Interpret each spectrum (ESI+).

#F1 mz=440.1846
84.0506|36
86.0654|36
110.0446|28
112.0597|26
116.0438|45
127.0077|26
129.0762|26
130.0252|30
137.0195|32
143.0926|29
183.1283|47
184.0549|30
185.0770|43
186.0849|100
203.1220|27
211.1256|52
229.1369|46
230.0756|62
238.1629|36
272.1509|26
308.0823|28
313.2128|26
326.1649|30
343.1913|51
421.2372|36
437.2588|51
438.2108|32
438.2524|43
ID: Fragments with one fitting formula: 143.0926 C5H11N4O+. RT 3.0 min.

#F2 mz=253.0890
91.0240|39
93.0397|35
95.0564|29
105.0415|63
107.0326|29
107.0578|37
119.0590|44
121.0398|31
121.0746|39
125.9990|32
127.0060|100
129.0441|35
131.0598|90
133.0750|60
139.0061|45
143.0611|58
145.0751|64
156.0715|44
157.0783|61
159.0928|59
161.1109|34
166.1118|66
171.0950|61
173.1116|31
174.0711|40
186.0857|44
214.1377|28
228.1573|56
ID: Unassigned. RT 3.0 min.

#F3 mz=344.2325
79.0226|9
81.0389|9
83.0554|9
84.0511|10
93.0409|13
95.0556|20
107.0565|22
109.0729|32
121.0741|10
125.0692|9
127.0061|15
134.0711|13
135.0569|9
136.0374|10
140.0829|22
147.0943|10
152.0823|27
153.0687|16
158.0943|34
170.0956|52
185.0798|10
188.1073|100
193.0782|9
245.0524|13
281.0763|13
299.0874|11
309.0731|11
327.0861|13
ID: Fragments with one fitting formula: 170.0956 C12H12N+, 134.0711 C7H8N3+. RT 3.0 min.

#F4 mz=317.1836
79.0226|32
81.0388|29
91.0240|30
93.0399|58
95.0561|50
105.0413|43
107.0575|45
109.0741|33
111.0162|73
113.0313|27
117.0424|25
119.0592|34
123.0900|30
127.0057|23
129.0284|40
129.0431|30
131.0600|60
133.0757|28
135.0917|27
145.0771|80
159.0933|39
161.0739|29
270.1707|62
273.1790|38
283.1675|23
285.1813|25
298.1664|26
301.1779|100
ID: Fragments with one fitting formula: 135.0917 C8H11N2+, 133.0757 C8H9N2+, 131.0600 C8H7N2+. RT 3.0 min.

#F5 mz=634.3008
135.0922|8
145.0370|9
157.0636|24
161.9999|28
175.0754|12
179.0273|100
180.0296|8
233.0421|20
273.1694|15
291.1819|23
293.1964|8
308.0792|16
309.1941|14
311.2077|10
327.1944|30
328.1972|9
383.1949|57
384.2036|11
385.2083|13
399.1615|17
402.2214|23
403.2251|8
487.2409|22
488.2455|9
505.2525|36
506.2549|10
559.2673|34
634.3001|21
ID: Neutral losses: C2H5NO2 to 559.2673. RT 3.1 min.

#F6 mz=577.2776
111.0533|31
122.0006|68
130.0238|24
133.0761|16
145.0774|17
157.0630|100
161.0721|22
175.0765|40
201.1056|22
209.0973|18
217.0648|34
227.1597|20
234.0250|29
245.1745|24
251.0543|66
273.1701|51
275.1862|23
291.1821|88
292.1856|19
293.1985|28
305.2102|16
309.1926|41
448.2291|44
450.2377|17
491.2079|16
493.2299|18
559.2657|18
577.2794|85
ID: Neutral losses: H2O to 559.2657. Fragments with one fitting formula: 133.0761 C8H9N2+. RT 3.1 min.

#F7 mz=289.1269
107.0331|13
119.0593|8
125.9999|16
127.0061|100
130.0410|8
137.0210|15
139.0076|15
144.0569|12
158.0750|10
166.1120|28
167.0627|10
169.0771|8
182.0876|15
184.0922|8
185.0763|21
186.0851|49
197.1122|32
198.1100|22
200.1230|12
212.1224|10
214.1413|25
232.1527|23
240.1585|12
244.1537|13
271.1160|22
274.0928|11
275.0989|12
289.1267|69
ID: Neutral losses: H2O to 271.1160. Fragments with one fitting formula: 107.0331 C3H7O4+. RT 3.2 min.

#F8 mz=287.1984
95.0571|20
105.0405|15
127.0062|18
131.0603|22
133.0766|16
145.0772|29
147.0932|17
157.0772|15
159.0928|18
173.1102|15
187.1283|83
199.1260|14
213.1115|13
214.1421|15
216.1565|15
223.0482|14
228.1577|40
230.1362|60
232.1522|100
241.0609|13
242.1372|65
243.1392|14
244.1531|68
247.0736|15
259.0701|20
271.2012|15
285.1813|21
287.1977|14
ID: Not annotated. RT 3.4 min.

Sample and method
Species: Bondarzewia occidentalis
Instrument: impact HD
Study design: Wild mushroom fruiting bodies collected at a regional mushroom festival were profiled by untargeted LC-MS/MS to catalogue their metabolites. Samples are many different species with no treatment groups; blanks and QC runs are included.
Material: mushroom fruiting body tissue
Extract: methanol
Setting: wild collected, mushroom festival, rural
Project: Mount Pisgah Mushrooms 2019 Samples
